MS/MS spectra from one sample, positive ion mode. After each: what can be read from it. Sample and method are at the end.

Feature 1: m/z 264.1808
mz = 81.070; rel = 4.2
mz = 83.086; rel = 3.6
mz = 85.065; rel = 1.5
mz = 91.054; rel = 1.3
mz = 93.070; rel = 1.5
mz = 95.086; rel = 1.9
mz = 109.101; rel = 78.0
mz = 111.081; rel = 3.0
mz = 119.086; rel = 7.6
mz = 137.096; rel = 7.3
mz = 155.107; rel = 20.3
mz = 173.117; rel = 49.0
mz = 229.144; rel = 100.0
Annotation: Tentatively the lipid MG 9:1;O (C12H22O5, [M+NH4]+). Confidence 0.57. Observed at 2.6 min.
Assigned peaks: m/z 81.070 C6H9+ | m/z 109.101 C8H13+ | m/z 119.086 C9H11+ | m/z 137.096 C9H13O+ | m/z 155.107 C9H15O2+ | m/z 173.117 C9H17O3+ loss of C3H9NO2 | m/z 229.144 C12H21O4+ loss of H2O + NH3

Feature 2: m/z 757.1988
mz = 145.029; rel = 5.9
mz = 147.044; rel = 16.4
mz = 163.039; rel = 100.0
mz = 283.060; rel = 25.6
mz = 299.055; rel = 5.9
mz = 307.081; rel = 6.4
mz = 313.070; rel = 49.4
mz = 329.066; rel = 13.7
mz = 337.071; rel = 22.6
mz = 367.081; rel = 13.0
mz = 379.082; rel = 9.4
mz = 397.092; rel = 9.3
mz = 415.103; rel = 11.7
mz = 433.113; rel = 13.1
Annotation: Tentatively O=C(C=Cc1ccc(O)c(O)c1)OCC1OC(OC2C(c3c(O)cc4oc(-c5ccc(O)cc5)cc(=O)c4c3O)OC(CO)C(O)C2O)C(O)C(O)C1O or a related isomer (C36H36O18, [M+H]+). Class: Flavonoids. Confidence 0.53. Observed at 2.5 min.
Possible structures for C36H36O18 [M+H]+ (probability): O=C(C=Cc1ccc(O)c(O)c1)OCC1OC(OC2C(c3c(O)cc4oc(-c5ccc(O)cc5)cc(=O)c4c3O)OC(CO)C(O)C2O)C(O)C(O)C1O: 23% | Isovitexin 7-O-(6'''-caffeoyl)-glucopyranoside, O=C(C=Cc1ccc(O)c(O)c1)OCC1OC(Oc2cc3oc(-c4ccc(O)cc4)cc(=O)c3c(O)c2C2OC(CO)C(O)C(O)C2O)C(O)C(O)C1O: 8% | other: 69%
Assigned peaks: m/z 145.029 C9H5O2+ | m/z 147.044 C9H7O2+ | m/z 163.039 C9H7O3+ | m/z 283.060 C16H11O5+ | m/z 299.055 C16H11O6+ | m/z 307.081 C15H15O7+ | m/z 313.070 C17H13O6+ | m/z 329.066 C17H13O7+ | m/z 337.071 C19H13O6+ | m/z 367.081 C20H15O7+ | m/z 379.082 C21H15O7+ | m/z 397.092 C21H17O8+ | m/z 415.103 C21H19O9+ | m/z 433.113 C21H21O10+

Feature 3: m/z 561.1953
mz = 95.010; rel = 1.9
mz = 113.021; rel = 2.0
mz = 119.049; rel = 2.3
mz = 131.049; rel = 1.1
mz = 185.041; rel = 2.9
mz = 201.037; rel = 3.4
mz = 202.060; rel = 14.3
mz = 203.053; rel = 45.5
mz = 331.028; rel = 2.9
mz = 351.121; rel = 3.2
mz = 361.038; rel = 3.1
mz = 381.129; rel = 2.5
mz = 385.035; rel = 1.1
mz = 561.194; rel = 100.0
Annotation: Tentatively COc1cc(C(OC2OC(CO)C(O)C(O)C2O)C(CO)Oc2ccc(C=CCO)cc2OC)ccc1O or a related isomer (C26H34O12, [M+Na]+). Confidence 0.52. Observed at 2.2 min.
Possible structures for C26H34O12 [M+Na]+ (probability): COc1cc(C(OC2OC(CO)C(O)C(O)C2O)C(CO)Oc2ccc(C=CCO)cc2OC)ccc1O: 18% | COc1ccc(C(OC2OC(CO)C(O)C(O)C2O)C(CO)Oc2ccc(C=CCO)cc2OC)cc1O: 4% | other: 78%
Assigned peaks: m/z 95.010 C3H4NaO2+ | m/z 113.021 C3H6NaO3+ | m/z 119.049 C8H7O+ | m/z 185.041 C6H10NaO5+ | m/z 201.037 C6H10NaO6+ | m/z 202.060 C10H11NaO3+• | m/z 203.053 C6H12NaO6+ | m/z 331.028 C10H12NaO11+ | m/z 351.121 C19H20NaO5+ | m/z 361.038 C11H14NaO12+ | m/z 561.194 precursor

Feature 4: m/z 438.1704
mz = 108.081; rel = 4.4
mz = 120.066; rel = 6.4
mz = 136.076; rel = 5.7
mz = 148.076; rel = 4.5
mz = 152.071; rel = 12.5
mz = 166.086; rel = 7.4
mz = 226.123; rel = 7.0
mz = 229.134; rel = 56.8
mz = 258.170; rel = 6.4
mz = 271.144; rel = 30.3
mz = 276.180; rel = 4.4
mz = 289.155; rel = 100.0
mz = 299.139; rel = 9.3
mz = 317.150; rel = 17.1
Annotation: Tentative formulas, best first: C20H28N3O6S+, score 0.70. If right, neutral C20H27N3O6S, [M+H]+. Assuming C20H28N3O6S+: main product ions: 317.150 C17H21N2O4+, 299.139 C17H19N2O3+, 289.155 C16H21N2O3+, 271.144 C16H19N2O2+, 258.170 C13H24NO4+, 229.134 C14H17N2O+, 166.086 C9H12NO2+, 152.071 C8H10NO2+, 148.076 C9H10NO+, 136.076 C8H10NO+, 120.066 C4H10NO3+, 108.081 C7H10N+. Observed at 2.4 min.

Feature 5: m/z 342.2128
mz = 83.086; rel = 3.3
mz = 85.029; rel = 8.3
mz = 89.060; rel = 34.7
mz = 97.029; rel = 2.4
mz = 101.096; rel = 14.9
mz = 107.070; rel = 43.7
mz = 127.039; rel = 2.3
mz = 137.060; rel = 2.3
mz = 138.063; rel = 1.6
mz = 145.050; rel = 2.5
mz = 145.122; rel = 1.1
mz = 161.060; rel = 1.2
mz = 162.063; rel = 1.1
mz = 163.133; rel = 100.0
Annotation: [M+NH4]+ of C14H28O8; probably CCCCOCCOCCOC1OC(CO)C(O)C(O)C1O or a near isomer. Class: Organooxygen compounds. Confidence 0.74. Observed at 2.2 min.
Possible structures for C14H28O8 [M+NH4]+ (probability): CCCCOCCOCCOC1OC(CO)C(O)C(O)C1O: 74% | other: 26%
Assigned peaks: m/z 85.029 C4H5O2+ | m/z 89.060 C4H9O2+ | m/z 101.096 C6H13O+ | m/z 107.070 C4H11O3+ | m/z 163.133 C8H19O3+

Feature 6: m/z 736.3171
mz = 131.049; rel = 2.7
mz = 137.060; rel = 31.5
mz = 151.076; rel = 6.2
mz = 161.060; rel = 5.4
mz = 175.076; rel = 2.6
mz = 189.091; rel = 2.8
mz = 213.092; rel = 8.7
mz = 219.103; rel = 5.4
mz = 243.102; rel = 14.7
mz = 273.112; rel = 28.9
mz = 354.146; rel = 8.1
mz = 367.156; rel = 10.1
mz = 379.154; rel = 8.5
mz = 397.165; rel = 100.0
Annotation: Tentative formulas, best first: C36H50NO15+, score 0.12. Observed at 2.7 min.

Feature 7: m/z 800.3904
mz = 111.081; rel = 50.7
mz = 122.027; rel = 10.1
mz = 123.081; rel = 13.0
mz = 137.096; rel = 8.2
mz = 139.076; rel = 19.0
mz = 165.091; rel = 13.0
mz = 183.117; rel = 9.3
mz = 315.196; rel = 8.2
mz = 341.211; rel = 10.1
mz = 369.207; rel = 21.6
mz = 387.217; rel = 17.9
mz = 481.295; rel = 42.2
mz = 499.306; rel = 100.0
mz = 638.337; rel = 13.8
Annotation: Likely formula C39H61NO14S ([M+H]+, ion C39H62NO14S+). Class: Steroids and steroid derivatives. Confidence 0.76. Observed at 2.7 min.
Possible structures for C39H61NO14S [M+H]+ (probability): CC1(C)C(=O)C(OC2OC(CO)C(O)C(O)C2O)CC2C1=CCC1C2(C)C(=O)CC2(C)C(C(C)(O)C(=O)CC(SCC(N)C(=O)O)C(C)(C)O)C(O)CC12C (in silico): 14% | other: 86%
Assigned peaks: m/z 111.081 C7H11O+ | m/z 122.027 C3H8NO2S+ | m/z 123.081 C8H11O+ | m/z 137.096 C9H13O+ | m/z 139.076 C8H11O2+ | m/z 165.091 C10H13O2+ | m/z 183.117 C14H15+ | m/z 315.196 C20H27O3+ | m/z 341.211 C22H29O3+ | m/z 369.207 C23H29O4+ | m/z 387.217 C23H31O5+ | m/z 481.295 C30H41O5+ | m/z 499.306 C30H43O6+ | m/z 638.337 C33H52NO9S+

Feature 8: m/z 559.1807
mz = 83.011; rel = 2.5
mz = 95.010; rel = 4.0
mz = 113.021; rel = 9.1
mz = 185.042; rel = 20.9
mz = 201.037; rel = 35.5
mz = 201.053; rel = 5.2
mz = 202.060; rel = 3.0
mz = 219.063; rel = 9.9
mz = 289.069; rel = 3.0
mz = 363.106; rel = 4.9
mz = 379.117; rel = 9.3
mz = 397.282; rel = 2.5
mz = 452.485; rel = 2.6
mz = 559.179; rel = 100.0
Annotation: Likely formula C26H32O12 ([M+Na]+, ion C26H32NaO12+). Confidence 0.72. Observed at 2.6 min.
Possible structures for C26H32O12 [M+Na]+ (probability): 1-Hydroxypinoresinol 1-O-glucoside, COc1cc(C2OCC3(OC4OC(CO)C(O)C(O)C4O)C(c4ccc(O)c(OC)c4)OCC23)ccc1O: 8% | COc1cc(C(=O)C(CO)Oc2ccc(C=CCOC3OC(CO)C(O)C(O)C3O)cc2OC)ccc1O (in silico): 8% | other: 84%
Assigned peaks: m/z 83.011 C2H4NaO2+ | m/z 95.010 C3H4NaO2+ | m/z 113.021 C3H6NaO3+ | m/z 185.042 C6H10NaO5+ | m/z 201.037 C6H10NaO6+ | m/z 201.053 C10H10NaO3+ | m/z 219.063 C10H12NaO4+ | m/z 289.069 C13H14NaO6+ | m/z 363.106 C16H20NaO8+ | m/z 379.117 C20H20NaO6+ | m/z 559.179 precursor

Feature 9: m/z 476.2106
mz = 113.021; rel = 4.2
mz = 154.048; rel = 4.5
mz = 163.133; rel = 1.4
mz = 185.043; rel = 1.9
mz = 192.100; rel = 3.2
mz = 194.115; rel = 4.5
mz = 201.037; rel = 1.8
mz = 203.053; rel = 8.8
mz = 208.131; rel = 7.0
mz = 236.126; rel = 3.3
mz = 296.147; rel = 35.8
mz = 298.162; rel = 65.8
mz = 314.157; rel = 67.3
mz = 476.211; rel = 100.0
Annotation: Likely formula C19H35NO11 ([M+Na]+, ion C19H35NNaO11+). Confidence 0.86. Observed at 2.1 min.
Assigned peaks: m/z 113.021 C3H6NaO3+ | m/z 154.048 C5H9NNaO3+ | m/z 192.100 C9H15NNaO2+ | m/z 194.115 C9H17NNaO2+ | m/z 203.053 C6H12NaO6+ | m/z 208.131 C10H19NNaO2+ | m/z 236.126 C11H19NNaO3+ | m/z 296.147 C13H23NNaO5+ | m/z 298.162 C13H25NNaO5+ | m/z 314.157 C13H25NNaO6+ | m/z 476.211 precursor

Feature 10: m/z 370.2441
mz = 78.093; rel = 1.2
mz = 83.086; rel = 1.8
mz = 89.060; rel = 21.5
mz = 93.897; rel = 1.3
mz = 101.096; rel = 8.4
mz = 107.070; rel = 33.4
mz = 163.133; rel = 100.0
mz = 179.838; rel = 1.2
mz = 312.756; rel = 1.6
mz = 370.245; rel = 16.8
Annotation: Tentative formulas, best first: C16H36NO8+, score 0.86. If right, neutral C16H32O8, [M+NH4]+. Assuming C16H36NO8+: main product ions: 163.133 C8H19O3+, 107.070 C4H11O3+, 101.096 C6H13O+, 89.060 C4H9O2+. Observed at 2.2 min.

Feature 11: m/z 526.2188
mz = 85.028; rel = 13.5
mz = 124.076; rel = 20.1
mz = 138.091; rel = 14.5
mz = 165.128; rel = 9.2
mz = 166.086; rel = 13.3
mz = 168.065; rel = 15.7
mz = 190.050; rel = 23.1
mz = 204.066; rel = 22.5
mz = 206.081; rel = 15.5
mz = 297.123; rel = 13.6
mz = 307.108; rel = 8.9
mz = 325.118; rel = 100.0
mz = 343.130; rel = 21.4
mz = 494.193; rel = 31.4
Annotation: Likely formula C27H31N3O8 ([M+H]+, ion C27H32N3O8+). Confidence 0.79. Observed at 2.7 min.
Assigned peaks: m/z 85.028 C4H5O2+ | m/z 124.076 C7H10NO+ | m/z 138.091 C8H12NO+ | m/z 165.128 C11H17O+ | m/z 166.086 C9H12NO2+ | m/z 168.065 C8H10NO3+ | m/z 190.050 C10H8NO3+ | m/z 204.066 C11H10NO3+ | m/z 206.081 C11H12NO3+ | m/z 297.123 C17H17N2O3+ | m/z 307.108 C18H15N2O3+ | m/z 325.118 C18H17N2O4+ | m/z 343.130 C18H19N2O5+ | m/z 494.193 C26H28N3O7+ loss of CH4O

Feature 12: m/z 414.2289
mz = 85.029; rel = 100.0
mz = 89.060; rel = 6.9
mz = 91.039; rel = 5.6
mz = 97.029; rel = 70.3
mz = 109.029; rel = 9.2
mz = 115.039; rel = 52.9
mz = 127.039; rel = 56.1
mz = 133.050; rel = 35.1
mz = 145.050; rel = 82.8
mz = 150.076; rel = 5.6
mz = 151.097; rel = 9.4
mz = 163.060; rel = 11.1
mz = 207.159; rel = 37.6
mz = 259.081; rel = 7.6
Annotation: Tentative formulas, best first: C24H32NO5+, score 0.66. Assuming C24H32NO5+: assigned ions: 207.159 C10H23O4+, 163.060 C6H11O5+, 151.097 C6H15O4+, 150.076 C5H12NO4+, 145.050 C6H9O4+, 133.050 C5H9O4+, 127.039 C6H7O3+, 115.039 C5H7O3+, 109.029 C6H5O2+, 97.029 C5H5O2+, 91.039 C3H7O3+, 85.029 C4H5O2+. Observed at 2.4 min.

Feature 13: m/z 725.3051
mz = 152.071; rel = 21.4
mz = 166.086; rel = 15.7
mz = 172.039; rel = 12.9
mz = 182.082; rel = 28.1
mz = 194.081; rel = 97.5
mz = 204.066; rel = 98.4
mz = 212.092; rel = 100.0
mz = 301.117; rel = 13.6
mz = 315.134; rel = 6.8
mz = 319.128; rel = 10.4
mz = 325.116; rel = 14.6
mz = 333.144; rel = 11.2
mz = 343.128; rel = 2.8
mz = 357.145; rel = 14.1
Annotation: By mass alone: 152.071 C8H10NO2+. Tentative formulas, best first: C39H46N2NaO10+, score 0.10. Observed at 2.6 min.

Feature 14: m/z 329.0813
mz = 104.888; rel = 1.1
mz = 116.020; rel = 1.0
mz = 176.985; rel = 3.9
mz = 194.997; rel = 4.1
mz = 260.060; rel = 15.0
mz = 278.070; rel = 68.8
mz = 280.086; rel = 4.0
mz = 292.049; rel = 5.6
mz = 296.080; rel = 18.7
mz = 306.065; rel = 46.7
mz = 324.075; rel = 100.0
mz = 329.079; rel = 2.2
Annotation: Likely metal adduct ion. Confidence 0.52. Observed at 2.6 min.

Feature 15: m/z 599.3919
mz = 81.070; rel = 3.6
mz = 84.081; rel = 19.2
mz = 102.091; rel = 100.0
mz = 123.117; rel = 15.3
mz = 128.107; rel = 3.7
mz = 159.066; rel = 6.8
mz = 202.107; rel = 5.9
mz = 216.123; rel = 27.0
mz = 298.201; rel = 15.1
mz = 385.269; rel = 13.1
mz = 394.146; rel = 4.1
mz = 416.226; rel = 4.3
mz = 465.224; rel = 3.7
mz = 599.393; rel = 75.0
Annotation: By mass alone: 123.117 C9H15+, 102.091 C5H12NO+, 84.081 C5H10N+. Possible markers: 84.081 (lysine or pipecolate immonium). Tentative formulas, best first: C31H55N2O9+, score 0.28. Observed at 2.2 min.

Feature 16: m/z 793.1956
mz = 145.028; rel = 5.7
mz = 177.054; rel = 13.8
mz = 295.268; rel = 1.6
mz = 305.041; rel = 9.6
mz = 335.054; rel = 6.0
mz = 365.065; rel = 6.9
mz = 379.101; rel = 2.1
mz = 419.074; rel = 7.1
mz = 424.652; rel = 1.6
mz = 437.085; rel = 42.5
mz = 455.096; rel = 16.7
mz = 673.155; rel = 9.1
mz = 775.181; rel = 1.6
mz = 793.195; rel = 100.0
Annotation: Tentatively 6'''-Feruloylsaponarin, COc1cc(C=CC(=O)OCC2OC(Oc3cc4oc(-c5ccc(O)cc5)cc(=O)c4c(O)c3C3OC(CO)C(O)C(O)C3O)C(O)C(O)C2O)ccc1O or a related isomer (C37H38O18, [M+Na]+). Class: Flavonoids. Confidence 0.53. Observed at 2.7 min.
Possible structures for C37H38O18 [M+Na]+ (probability): 2''-O-(6-feruloylglucosyl)isovitexin, COc1cc(C=CC(=O)OCC2OC(OC3C(c4c(O)cc5oc(-c6ccc(O)cc6)cc(=O)c5c4O)OC(CO)C(O)C3O)C(O)C(O)C2O)ccc1O: 27% | 6'''-Feruloylsaponarin, COc1cc(C=CC(=O)OCC2OC(Oc3cc4oc(-c5ccc(O)cc5)cc(=O)c4c(O)c3C3OC(CO)C(O)C(O)C3O)C(O)C(O)C2O)ccc1O: 12% | other: 61%
Assigned peaks: m/z 145.028 C9H5O2+ | m/z 177.054 C10H9O3+ | m/z 305.041 C16H10NaO5+ | m/z 335.054 C17H12NaO6+ | m/z 365.065 C20H13O7+ | m/z 379.101 C16H20NaO9+ | m/z 419.074 C21H16NaO8+ | m/z 437.085 C21H18NaO9+ | m/z 455.096 C21H20NaO10+ | m/z 793.195 precursor

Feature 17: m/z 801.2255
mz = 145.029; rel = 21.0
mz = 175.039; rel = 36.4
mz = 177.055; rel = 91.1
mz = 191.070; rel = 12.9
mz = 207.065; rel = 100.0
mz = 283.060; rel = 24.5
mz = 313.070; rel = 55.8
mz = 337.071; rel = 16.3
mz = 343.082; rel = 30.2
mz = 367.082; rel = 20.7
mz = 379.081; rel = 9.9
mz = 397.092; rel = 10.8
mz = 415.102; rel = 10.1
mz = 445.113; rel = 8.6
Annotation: Tentatively 6'''-O-Sinapoylsaponarin, COc1cc(C=CC(=O)OCC2OC(Oc3cc4oc(-c5ccc(O)cc5)cc(=O)c4c(O)c3C3OC(CO)C(O)C(O)C3O)C(O)C(O)C2O)cc(OC)c1O or a related isomer (C38H40O19, [M+H]+). Class: Flavonoids. Confidence 0.52. Observed at 2.6 min.
Possible structures for C38H40O19 [M+H]+ (probability): 6'''-O-Sinapoylsaponarin, COc1cc(C=CC(=O)OCC2OC(Oc3cc4oc(-c5ccc(O)cc5)cc(=O)c4c(O)c3C3OC(CO)C(O)C(O)C3O)C(O)C(O)C2O)cc(OC)c1O: 15% | 2''-O-(6-sinapoylglucosyl)isovitexin, COc1cc(C=CC(=O)OCC2OC(OC3C(c4c(O)cc5oc(-c6ccc(O)cc6)cc(=O)c5c4O)OC(CO)C(O)C3O)C(O)C(O)C2O)cc(OC)c1O: 9% | other: 76%
Assigned peaks: m/z 145.029 C9H5O2+ | m/z 175.039 C10H7O3+ | m/z 177.055 C10H9O3+ | m/z 191.070 C11H11O3+ | m/z 207.065 C11H11O4+ | m/z 283.060 C16H11O5+ | m/z 313.070 C17H13O6+ | m/z 337.071 C19H13O6+ | m/z 343.082 C18H15O7+ | m/z 367.082 C20H15O7+ | m/z 379.081 C21H15O7+ | m/z 397.092 C21H17O8+ | m/z 415.102 C21H19O9+ | m/z 445.113 C22H21O10+

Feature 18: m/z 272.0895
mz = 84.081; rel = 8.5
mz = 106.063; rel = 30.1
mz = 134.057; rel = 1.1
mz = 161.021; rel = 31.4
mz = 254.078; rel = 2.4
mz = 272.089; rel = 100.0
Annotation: Likely formula C13H15NO4 ([M+Na]+, ion C13H15NNaO4+). Confidence 0.78. Observed at 2.6 min.
Possible structures for C13H15NO4 [M+Na]+ (probability): 1-(3-hydroxybenzoyl)piperidine-2-carboxylic acid, O=C(O)C1CCCCN1C(=O)c1cccc(O)c1: 17% | other: 83%
Assigned peaks: m/z 84.081 C5H10N+ | m/z 106.063 C5H9NNa+ | m/z 161.021 C7H6NaO3+ | m/z 254.078 C13H13NNaO3+ loss of H2O | m/z 272.089 precursor

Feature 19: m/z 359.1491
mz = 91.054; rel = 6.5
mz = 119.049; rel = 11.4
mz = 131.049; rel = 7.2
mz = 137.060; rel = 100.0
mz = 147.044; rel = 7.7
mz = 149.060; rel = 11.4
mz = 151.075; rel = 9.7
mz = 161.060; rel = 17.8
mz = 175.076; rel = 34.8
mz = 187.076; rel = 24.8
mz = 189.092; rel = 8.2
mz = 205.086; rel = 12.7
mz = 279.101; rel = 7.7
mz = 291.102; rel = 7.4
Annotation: Tentatively COc1cc(C(O)C(CO)Oc2ccc(C=CCO)cc2OC)ccc1O (C20H24O7, [M+H-H2O]+). Confidence 0.58. Observed at 2.2 min.
Possible structures for C20H24O7 [M+H-H2O]+ (probability): COc1cc(C(O)C(CO)Oc2ccc(C=CCO)cc2OC)ccc1O: 58% | other: 42%
Assigned peaks: m/z 91.054 C7H7+ | m/z 119.049 C8H7O+ | m/z 131.049 C9H7O+ | m/z 137.060 C8H9O2+ | m/z 147.044 C9H7O2+ | m/z 149.060 C9H9O2+ | m/z 151.075 C9H11O2+ | m/z 161.060 C10H9O2+ | m/z 175.076 C11H11O2+ | m/z 187.076 C12H11O2+ | m/z 189.092 C12H13O2+ | m/z 205.086 C12H13O3+ | m/z 279.101 C18H15O3+ loss of C2H8O3 | m/z 291.102 C19H15O3+ loss of CH8O3

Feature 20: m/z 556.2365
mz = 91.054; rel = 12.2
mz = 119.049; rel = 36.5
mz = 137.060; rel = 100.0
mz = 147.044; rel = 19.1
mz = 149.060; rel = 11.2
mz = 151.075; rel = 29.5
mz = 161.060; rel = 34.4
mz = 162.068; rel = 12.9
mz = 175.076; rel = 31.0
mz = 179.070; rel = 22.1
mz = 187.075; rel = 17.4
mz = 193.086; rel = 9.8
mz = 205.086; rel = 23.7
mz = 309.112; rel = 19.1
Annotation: Tentatively COc1cc(C(OC2OC(CO)C(O)C(O)C2O)C(CO)Oc2ccc(C=CCO)cc2OC)ccc1O or a related isomer (C26H34O12, [M+NH4]+). Confidence 0.53. Observed at 2.2 min.
Possible structures for C26H34O12 [M+NH4]+ (probability): Citrusin A, COc1cc(C=CCO)ccc1OC(CO)C(O)c1ccc(OC2OC(CO)C(O)C(O)C2O)c(OC)c1: 30% | COc1ccc(C(OC2OC(CO)C(O)C(O)C2O)C(CO)Oc2ccc(C=CCO)cc2OC)cc1O: 13% | COc1cc(C(OC2OC(CO)C(O)C(O)C2O)C(CO)Oc2ccc(C=CCO)cc2OC)ccc1O: 11% | COc1cc(C(O)C(CO)Oc2ccc(C=CCOC3OC(CO)C(O)C(O)C3O)cc2OC)ccc1O: 7% | COc1cc(C(O)C(COC2OC(CO)C(O)C(O)C2O)Oc2ccc(C=CCO)cc2OC)ccc1O: 7% | other: 32%
Assigned peaks: m/z 91.054 C7H7+ | m/z 119.049 C8H7O+ | m/z 137.060 C8H9O2+ | m/z 147.044 C9H7O2+ | m/z 149.060 C9H9O2+ | m/z 151.075 C9H11O2+ | m/z 161.060 C10H9O2+ | m/z 162.068 C10H10O2+• | m/z 175.076 C11H11O2+ | m/z 179.070 C10H11O3+ | m/z 187.075 C12H11O2+ | m/z 193.086 C11H13O3+ | m/z 205.086 C12H13O3+

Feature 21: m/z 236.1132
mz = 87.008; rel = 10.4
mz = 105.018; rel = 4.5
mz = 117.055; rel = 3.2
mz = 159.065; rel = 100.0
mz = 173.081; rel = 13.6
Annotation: Tentatively triacetin, CC(=O)OCC(COC(C)=O)OC(C)=O or a related isomer (C9H14O6, [M+NH4]+). Confidence 0.56. Observed at 2.5 min.
Possible structures for C9H14O6 [M+NH4]+ (probability): triacetin, CC(=O)OCC(COC(C)=O)OC(C)=O: 48% | other: 52%
Assigned peaks: m/z 87.008 C3H3O3+ | m/z 105.018 C3H5O4+ | m/z 159.065 C7H11O4+ loss of C2H7NO2 | m/z 173.081 C8H13O4+ loss of CH5NO2

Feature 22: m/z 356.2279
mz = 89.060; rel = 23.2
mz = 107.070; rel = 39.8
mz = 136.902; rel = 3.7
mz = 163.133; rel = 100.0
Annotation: Ion formula probably C15H34NO8+. Confidence 0.70. Observed at 2.2 min.
Assigned peaks: m/z 89.060 C4H9O2+ | m/z 107.070 C4H11O3+ | m/z 163.133 C8H19O3+

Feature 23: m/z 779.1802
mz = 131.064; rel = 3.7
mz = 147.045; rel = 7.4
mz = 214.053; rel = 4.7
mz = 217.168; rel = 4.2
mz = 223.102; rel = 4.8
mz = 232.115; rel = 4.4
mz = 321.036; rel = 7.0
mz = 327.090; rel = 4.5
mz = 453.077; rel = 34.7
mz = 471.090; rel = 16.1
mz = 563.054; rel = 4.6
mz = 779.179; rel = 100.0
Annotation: Composition C36H36NaO18+; not identified further. This scan alone may not settle the call. Observed at 2.4 min.

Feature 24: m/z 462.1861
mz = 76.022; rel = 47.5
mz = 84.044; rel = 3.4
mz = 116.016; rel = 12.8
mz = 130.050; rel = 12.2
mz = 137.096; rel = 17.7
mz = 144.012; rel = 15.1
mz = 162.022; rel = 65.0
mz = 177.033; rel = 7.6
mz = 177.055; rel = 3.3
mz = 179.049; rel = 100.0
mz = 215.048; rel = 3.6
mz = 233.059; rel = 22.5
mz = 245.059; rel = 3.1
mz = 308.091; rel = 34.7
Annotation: By mass alone: 137.096 C9H13O+, 130.050 C5H8NO3+. Observed at 2.2 min.

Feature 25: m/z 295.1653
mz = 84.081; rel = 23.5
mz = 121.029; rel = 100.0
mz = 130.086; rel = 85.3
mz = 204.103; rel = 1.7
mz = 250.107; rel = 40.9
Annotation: Precursor loses C2H7N to 250.107. Tentative formulas, best first: C15H23N2O4+, score 0.89. If right, neutral C15H22N2O4, [M+H]+. Assuming C15H23N2O4+: assigned ions: 250.107 C13H16NO4+, 130.086 C6H12NO2+, 121.029 C7H5O2+, 84.081 C5H10N+. Observed at 2.6 min.

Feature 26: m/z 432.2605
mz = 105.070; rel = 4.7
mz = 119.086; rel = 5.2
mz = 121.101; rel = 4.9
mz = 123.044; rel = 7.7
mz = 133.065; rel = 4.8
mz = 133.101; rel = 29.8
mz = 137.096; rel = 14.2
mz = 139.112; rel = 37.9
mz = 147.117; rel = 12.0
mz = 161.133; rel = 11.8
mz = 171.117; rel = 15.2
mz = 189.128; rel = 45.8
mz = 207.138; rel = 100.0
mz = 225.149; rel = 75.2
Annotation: Tentative formulas, best first: C21H38NO8+, score 0.73; C22H42NO3S2+, score 0.17. If right, neutral C21H34O8, [M+NH4]+. Assuming C21H38NO8+: peaks explained: 225.149 C13H21O3+, 207.138 C13H19O2+, 189.128 C13H17O+, 171.117 C13H15+, 161.133 C12H17+, 147.117 C11H15+, 139.112 C9H15O+, 137.096 C9H13O+, 133.101 C10H13+, 133.065 C9H9O+, 123.044 C7H7O2+, 121.101 C9H13+, 119.086 C9H11+, 105.070 C8H9+. Observed at 2.3 min.

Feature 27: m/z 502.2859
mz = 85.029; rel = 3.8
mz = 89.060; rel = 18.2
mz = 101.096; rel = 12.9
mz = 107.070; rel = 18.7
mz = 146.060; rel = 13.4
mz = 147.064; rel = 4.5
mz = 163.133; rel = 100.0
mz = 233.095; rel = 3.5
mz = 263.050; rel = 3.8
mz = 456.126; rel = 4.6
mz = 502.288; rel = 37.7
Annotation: Ion formula probably C21H44NO12+. Confidence 0.68. Observed at 2.2 min.
Assigned peaks: m/z 89.060 C4H9O2+ | m/z 101.096 C6H13O+ | m/z 107.070 C4H11O3+ | m/z 163.133 C8H19O3+ | m/z 502.288 precursor

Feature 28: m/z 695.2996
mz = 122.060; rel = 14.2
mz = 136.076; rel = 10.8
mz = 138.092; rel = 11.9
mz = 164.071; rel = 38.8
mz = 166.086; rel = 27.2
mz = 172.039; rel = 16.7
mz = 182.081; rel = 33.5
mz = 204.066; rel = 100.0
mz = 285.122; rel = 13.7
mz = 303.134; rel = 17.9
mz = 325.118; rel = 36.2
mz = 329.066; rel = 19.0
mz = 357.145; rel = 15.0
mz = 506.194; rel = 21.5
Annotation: By mass alone: 138.092 C8H12NO+, 136.076 C8H10NO+, 122.060 C7H8NO+. Observed at 2.7 min.

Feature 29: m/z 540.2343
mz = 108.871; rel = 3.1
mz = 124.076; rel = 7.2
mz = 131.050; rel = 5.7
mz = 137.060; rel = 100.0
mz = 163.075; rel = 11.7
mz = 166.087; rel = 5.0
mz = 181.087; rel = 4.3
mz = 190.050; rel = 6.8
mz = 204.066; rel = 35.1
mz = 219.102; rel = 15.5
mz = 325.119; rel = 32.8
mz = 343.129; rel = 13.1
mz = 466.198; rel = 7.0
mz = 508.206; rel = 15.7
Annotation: Precursor loses CH4O to 508.206. By mass alone: 124.076 C7H10NO+. Tentative formulas, best first: C24H40NNaO9P+, score 0.37. Observed at 2.7 min.

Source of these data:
Organism or sample type: Cucumis melo
Mass spectrometer: Q Exactive
Sample metadata: treatment: Bacillus FZB42; material: stem 5
Data set: bacterized plants
Tags: Bacterized plants
